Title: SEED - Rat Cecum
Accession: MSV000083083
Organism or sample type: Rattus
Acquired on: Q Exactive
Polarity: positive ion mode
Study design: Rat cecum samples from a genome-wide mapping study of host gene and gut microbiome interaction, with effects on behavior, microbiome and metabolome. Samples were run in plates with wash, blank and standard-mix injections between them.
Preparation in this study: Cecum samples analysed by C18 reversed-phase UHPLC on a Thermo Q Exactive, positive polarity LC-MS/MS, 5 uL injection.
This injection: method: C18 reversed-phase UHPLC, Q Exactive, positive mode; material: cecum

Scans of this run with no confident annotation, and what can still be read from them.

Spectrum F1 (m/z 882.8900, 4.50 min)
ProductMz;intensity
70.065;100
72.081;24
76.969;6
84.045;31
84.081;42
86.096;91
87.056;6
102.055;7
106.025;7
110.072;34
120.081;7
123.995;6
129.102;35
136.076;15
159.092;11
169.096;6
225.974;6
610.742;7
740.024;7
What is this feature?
Small ions: 159.092 C10H11N2+, 136.076 C8H10NO+, 129.102 C6H13N2O+, 120.081 C8H10N+, 110.072 C5H8N3+, 102.055 C4H8NO2+, 87.056 C3H7N2O+, 86.096 C5H12N+, 84.081 C5H10N+, 84.045 C4H6NO+, 72.081 C4H10N+, 70.065 C4H8N+.

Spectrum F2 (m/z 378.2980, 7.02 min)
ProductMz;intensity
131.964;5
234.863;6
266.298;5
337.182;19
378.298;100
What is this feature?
Ion formula C21H41NNaO3+; adduct and structure open. This ion alone may not settle the call.

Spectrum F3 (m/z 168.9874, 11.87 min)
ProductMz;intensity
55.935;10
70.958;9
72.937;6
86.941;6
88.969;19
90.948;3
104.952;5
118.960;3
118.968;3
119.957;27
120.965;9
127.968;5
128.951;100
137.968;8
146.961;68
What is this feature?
Likely inorganic or metal-containing ion.
